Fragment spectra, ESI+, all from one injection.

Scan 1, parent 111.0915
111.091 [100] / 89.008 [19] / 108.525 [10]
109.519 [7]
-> Ion formula probably C6H11N2+. This scan alone may not settle the call. It comes off at 14.6 min.

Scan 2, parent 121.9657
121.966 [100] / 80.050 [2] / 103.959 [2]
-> Reads as inorganic or metal-containing ion. This scan alone may not settle the call. It comes off at 14.6 min.

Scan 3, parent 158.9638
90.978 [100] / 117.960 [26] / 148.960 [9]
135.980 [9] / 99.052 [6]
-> Reads as inorganic or metal-containing ion. It comes off at 14.6 min.

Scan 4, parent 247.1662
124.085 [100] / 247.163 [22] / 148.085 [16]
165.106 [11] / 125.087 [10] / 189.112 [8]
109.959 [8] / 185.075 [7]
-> Ion formula probably C12H19N6+. It comes off at 14.6 min.
Annotated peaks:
  124.085: C6H10N3+
  148.085: C8H10N3+ (loss of C4H9N3)
  189.112: C10H13N4+ (loss of C2H6N2)
  247.163: precursor

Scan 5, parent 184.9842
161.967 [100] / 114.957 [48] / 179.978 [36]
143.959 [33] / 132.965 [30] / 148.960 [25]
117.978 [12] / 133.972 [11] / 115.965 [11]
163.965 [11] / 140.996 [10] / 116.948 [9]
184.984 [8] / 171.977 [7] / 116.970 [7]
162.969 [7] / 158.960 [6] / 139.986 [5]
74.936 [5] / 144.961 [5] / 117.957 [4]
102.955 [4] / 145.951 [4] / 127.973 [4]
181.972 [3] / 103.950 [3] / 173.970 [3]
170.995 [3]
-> Reads as inorganic or metal-containing ion. It comes off at 14.7 min.

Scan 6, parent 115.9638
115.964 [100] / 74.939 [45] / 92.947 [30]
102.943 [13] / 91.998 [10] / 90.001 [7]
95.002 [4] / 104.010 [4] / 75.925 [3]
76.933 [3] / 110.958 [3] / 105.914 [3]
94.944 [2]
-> Reads as inorganic or metal-containing ion. It comes off at 14.7 min.

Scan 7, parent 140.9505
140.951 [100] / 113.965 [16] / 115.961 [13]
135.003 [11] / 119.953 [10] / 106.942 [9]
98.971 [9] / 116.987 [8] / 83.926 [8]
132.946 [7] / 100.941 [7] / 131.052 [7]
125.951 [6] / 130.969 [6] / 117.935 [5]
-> Reads as inorganic or metal-containing ion. This scan alone may not settle the call. It comes off at 14.7 min.

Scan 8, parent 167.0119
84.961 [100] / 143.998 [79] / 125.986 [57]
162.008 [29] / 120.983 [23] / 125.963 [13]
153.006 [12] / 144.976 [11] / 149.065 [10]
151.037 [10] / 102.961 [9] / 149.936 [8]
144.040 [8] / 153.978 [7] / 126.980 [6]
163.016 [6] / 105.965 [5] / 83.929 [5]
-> Likely calcium adduct ion: CaC5H7N2O2+. It comes off at 14.7 min.

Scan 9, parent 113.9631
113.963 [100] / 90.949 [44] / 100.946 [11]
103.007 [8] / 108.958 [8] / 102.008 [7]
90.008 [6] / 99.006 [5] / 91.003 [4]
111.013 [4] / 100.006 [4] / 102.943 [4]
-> Reads as inorganic or metal-containing ion. It comes off at 14.7 min.

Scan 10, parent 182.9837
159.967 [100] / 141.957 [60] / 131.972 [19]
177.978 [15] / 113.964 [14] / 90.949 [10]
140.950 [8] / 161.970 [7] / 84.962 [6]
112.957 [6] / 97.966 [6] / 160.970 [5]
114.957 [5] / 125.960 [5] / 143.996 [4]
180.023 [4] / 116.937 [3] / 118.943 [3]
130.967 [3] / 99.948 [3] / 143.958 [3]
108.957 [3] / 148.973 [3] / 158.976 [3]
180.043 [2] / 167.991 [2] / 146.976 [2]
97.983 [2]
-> Reads as inorganic or metal-containing ion. It comes off at 14.8 min.

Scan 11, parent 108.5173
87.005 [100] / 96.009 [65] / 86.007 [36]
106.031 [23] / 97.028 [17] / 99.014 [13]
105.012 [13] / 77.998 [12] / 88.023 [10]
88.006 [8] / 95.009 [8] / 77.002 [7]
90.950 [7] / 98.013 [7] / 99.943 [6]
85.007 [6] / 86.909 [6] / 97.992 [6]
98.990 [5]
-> Reads as inorganic or metal-containing ion. This scan alone may not settle the call. It comes off at 14.8 min.

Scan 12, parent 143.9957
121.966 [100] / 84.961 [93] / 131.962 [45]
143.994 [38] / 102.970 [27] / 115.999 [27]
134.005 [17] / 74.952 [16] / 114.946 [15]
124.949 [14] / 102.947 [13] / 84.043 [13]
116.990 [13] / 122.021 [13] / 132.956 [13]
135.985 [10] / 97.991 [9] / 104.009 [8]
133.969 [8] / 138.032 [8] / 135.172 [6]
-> Reads as inorganic or metal-containing ion. It comes off at 14.8 min.

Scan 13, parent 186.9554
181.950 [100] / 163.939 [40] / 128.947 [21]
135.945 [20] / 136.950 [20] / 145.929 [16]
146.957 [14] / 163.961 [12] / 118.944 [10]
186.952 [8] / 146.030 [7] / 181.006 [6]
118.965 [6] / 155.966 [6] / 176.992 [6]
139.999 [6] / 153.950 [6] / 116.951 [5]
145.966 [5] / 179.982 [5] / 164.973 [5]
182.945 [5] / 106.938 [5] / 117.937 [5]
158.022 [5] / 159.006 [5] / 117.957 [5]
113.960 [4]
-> Reads as inorganic or metal-containing ion. It comes off at 14.8 min.

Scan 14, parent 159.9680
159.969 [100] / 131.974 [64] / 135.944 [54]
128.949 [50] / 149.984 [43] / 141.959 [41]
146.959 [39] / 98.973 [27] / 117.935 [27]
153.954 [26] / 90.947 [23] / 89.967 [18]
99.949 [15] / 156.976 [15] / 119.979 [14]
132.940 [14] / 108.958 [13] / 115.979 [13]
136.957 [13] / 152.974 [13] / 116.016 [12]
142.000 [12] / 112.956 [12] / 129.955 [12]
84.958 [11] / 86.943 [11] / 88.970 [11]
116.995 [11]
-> Reads as inorganic or metal-containing ion. This scan alone may not settle the call. It comes off at 14.9 min.

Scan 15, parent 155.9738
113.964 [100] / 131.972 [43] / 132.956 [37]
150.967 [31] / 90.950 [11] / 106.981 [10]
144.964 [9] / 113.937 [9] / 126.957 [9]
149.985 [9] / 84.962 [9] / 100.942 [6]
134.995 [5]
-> Reads as inorganic or metal-containing ion. It comes off at 14.9 min.

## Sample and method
Organism or sample type: Citrus sinensis
Instrument: maXis 4G
Material: leaf
Extract: ethanol (100%)
Title: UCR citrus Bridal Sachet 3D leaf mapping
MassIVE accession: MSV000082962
